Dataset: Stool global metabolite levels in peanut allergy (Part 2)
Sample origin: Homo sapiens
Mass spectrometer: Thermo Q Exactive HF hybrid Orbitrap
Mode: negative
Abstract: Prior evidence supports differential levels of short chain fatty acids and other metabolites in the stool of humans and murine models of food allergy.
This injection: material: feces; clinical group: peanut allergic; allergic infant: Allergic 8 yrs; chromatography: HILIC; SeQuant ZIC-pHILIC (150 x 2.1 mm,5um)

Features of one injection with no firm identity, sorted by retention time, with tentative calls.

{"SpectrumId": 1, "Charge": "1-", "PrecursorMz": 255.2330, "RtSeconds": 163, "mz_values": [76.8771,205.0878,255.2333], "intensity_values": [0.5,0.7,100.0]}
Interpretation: Composition C16H31O2-; not identified further. A better scan would help confirm this.

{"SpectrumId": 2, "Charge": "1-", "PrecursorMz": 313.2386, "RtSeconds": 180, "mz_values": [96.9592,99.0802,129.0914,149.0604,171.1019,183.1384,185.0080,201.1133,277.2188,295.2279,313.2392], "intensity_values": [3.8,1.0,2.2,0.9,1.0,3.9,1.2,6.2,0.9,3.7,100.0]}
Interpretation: Composition C18H33O4-; not identified further. A better scan would help confirm this.
Assigned peaks: 129.0914 C7H13O2-; 149.0604 C9H9O2-; 183.1384 C11H19O2-; 201.1133 C10H17O4-; 277.2188 C18H29O2-; 295.2279 C18H31O3-; 313.2392 C18H33O4- precursor

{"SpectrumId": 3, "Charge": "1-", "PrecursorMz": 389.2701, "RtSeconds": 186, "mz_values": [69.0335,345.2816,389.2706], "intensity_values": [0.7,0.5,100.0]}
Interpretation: Composition C24H37O4-; not identified further.

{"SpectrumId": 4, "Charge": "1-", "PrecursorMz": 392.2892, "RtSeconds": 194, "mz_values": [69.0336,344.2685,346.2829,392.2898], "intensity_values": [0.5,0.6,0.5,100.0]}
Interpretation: Best ion formula, uncertain: C24H39O4-. The selected precursor is its M+1 isotope peak.

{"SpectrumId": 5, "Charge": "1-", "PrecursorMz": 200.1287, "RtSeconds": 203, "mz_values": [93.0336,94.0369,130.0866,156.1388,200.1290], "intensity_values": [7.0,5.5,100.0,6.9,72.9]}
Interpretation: Best ion formula, uncertain: C10H18NO3-. This spectrum alone may not be enough to confirm it.
Assigned peaks: 130.0866 C6H12NO2-; 156.1388 C9H18NO-; 200.1290 C10H18NO3- precursor
Chance of each structure for C10H19NO3 [M-H]-: C4:0 N-Acyl Leucine, CCCC(=O)NC(CC(C)C)C(=O)O (14%); N-butyryl-isoleucine, CCCC(=O)NC(C(=O)O)C(C)CC (3%); none of these (83%)

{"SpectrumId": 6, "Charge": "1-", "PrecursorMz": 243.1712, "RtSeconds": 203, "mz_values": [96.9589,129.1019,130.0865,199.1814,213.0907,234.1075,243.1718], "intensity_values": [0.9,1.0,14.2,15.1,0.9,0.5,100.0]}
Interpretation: Best ion formula, uncertain: C12H23N2O3-. This spectrum alone may not be enough to confirm it.
Assigned peaks: 199.1814 C11H23N2O-; 243.1718 C12H23N2O3- precursor
Chance of each structure for C12H24N2O3 [M-H]-: H-Leu-Ile-OH, CCC(C)C(NC(=O)C(N)CC(C)C)C(=O)O (5%); H-Ile-Leu-OH, CCC(C)C(N)C(=O)NC(CC(C)C)C(=O)O (3%); Leucylleucine, CC(C)CC(N)C(=O)NC(CC(C)C)C(=O)O (3%); none of these (89%)

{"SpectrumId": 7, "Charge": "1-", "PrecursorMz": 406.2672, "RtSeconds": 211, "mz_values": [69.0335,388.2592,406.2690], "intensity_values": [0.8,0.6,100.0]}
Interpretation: Best ion formula, uncertain: C24H37O5-. The selected precursor is its M+1 isotope peak.

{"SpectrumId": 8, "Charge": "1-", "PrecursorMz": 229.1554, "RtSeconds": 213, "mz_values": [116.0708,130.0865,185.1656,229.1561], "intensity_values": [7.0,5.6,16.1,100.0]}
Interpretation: Likely formula C11H22N2O3 ([M-H]-, ion C11H21N2O3-). A better scan would help confirm this.
Assigned peaks: 185.1656 C10H21N2O-; 229.1561 C11H21N2O3- precursor
Chance of each structure for C11H22N2O3 [M-H]-: Leucylvaline, CC(C)CC(N)C(=O)NC(C(=O)O)C(C)C (24%); H-Ile-Val-OH, CCC(C)C(N)C(=O)NC(C(=O)O)C(C)C (10%); none of these (66%)

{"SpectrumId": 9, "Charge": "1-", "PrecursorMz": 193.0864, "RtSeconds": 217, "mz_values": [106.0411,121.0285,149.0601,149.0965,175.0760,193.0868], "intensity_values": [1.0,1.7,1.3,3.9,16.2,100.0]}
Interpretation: Best ion formula, uncertain: C11H13O3-.
Assigned peaks: 149.0601 C9H9O2-; 149.0965 C10H13O-; 175.0760 C11H11O2-; 193.0868 C11H13O3- precursor

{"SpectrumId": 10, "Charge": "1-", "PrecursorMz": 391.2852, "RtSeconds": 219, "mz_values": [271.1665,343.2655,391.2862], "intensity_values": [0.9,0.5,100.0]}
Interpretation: Composition C24H39O4-; not identified further. A better scan would help confirm this.

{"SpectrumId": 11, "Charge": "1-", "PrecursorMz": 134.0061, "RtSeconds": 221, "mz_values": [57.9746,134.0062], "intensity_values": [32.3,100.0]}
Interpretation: Reads as inorganic or metal-containing ion.

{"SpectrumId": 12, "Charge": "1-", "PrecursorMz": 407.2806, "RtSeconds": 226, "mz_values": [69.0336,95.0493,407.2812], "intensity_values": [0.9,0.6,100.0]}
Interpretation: Best ion formula, uncertain: C24H39O5-.

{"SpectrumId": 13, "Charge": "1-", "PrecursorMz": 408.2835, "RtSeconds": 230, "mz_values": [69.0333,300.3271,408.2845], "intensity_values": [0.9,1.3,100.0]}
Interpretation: Best ion formula, uncertain: C24H39O5-. The selected precursor is its M+1 isotope peak.

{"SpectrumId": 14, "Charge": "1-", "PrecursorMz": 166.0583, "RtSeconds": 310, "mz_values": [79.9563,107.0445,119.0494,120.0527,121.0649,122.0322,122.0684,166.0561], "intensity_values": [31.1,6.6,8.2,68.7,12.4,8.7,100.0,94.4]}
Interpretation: Neutral losses: CO2 to 122.0684, CH2O2 to 120.0527.

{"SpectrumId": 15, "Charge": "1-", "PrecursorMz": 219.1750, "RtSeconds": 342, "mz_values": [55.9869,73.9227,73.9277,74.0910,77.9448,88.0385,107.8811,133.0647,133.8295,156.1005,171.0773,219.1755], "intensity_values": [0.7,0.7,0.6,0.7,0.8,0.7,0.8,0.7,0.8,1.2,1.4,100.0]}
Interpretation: Best ion formula, uncertain: C15H23O-. A better scan would help confirm this.

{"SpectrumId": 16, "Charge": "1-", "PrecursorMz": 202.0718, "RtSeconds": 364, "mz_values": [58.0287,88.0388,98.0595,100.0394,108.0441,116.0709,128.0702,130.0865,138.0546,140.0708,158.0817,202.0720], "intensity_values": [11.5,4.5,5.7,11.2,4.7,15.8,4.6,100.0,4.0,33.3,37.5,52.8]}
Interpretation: Neutral losses: CO2 to 158.0817, C3H2O3 to 116.0709.

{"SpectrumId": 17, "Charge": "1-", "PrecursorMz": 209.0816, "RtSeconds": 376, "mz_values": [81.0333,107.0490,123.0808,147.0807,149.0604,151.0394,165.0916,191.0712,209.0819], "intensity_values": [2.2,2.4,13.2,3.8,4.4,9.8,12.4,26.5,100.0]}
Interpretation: Neutral losses: H2O to 191.0712, CO2 to 165.0916, C2H4O2 to 149.0604, C3H2O3 to 123.0808.

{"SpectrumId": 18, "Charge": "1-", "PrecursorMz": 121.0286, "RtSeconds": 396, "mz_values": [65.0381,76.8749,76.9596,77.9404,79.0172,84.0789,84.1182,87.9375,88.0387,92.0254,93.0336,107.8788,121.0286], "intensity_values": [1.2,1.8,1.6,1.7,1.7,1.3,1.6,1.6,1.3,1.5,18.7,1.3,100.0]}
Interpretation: Neutral losses: CO to 93.0336. By mass alone: 92.0254 C4H2N3-.

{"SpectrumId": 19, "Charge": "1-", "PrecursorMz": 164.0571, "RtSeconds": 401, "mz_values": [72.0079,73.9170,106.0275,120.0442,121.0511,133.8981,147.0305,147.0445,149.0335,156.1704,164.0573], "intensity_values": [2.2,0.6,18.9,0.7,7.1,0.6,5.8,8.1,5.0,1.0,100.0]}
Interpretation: Reads as magnesium adduct ion (MgC7H10NO2-).

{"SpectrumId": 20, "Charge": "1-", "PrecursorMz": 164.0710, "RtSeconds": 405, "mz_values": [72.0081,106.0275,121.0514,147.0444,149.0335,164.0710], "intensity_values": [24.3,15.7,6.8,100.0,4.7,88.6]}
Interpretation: Composition C9H10NO2-; not identified further. A better scan would help confirm this.
Assigned peaks: 147.0444 C9H7O2-; 164.0710 C9H10NO2- precursor

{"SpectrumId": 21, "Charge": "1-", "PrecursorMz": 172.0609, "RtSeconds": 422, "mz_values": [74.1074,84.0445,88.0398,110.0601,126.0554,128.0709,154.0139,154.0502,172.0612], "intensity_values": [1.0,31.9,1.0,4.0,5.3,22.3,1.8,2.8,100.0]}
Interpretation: Neutral losses: CO2 to 128.0709, CH2O2 to 126.0554.

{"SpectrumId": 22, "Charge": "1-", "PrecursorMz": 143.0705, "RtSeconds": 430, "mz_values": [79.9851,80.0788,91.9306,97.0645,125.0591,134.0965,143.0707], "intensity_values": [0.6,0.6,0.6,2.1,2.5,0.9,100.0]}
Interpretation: Neutral losses: H2O to 125.0591, CH2O2 to 97.0645.

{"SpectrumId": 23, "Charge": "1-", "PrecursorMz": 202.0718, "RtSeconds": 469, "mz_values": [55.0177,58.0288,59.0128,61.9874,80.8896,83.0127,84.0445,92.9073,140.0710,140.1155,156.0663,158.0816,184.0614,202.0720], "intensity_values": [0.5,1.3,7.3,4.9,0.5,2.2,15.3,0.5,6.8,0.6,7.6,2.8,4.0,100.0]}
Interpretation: Best ion formula, uncertain: C8H12NO5-. This spectrum alone may not be enough to confirm it.

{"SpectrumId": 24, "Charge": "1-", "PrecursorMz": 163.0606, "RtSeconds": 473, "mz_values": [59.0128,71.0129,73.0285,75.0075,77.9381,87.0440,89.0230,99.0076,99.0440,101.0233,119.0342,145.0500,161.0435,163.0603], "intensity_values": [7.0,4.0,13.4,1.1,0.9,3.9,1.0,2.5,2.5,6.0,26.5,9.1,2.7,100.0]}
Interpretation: Composition C6H11O5-; not identified further. A better scan would help confirm this.

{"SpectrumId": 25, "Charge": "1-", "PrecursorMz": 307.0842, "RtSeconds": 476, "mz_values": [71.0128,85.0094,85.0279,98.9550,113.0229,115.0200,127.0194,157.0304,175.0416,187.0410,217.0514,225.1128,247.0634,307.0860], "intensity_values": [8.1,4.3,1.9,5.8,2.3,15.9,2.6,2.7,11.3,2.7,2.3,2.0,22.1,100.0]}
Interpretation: Neutral losses: C2H4O2 to 247.0634, C5H8O4 to 175.0416.

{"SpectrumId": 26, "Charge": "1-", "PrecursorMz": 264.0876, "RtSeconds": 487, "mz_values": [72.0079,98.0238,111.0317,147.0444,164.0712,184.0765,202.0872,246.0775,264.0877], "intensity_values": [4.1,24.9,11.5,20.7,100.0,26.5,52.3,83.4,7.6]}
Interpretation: Tentatively N-succinyl-phenylalanine, O=C(O)CCC(=O)NC(Cc1ccccc1)C(=O)O (C13H15NO5, [M-H]-).
Assigned peaks: 147.0444 C9H7O2-; 164.0712 C9H10NO2-; 184.0765 C12H10NO-; 202.0872 C12H12NO2-; 246.0775 C13H12NO4-; 264.0877 C13H14NO5- precursor
Chance of each structure for C13H15NO5 [M-H]-: N-succinyl-phenylalanine, O=C(O)CCC(=O)NC(Cc1ccccc1)C(=O)O (69%); none of these (31%)

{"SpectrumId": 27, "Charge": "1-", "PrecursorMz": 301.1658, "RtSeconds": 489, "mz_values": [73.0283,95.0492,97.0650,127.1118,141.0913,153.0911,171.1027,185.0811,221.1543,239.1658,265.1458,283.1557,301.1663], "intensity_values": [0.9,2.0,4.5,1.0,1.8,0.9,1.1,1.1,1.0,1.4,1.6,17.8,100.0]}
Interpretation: Ranked ion formulas (unconfirmed): C15H25O6- (score 0.94, explains 50%). If right, neutral C15H26O6, [M-H]-. If C15H25O6-: fragment formulas: 283.1557 C15H23O5-, 265.1458 C15H21O4-, 239.1658 C14H23O3-, 221.1543 C14H21O2-, 171.1027 C9H15O3-. Neutral losses: H2O to 283.1557.

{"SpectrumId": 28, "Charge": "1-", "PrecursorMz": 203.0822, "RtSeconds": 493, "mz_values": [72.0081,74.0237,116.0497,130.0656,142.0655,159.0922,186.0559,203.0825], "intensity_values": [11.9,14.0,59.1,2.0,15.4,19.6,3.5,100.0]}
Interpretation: Best ion formula, uncertain: C11H11N2O2-. This spectrum alone may not be enough to confirm it.

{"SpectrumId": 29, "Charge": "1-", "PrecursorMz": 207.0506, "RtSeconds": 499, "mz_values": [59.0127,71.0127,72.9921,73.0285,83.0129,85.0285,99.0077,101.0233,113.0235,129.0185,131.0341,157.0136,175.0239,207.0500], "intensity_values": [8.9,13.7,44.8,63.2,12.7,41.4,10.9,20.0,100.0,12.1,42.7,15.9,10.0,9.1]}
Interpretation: Best ion formula, uncertain: C7H11O7-. This spectrum alone may not be enough to confirm it.
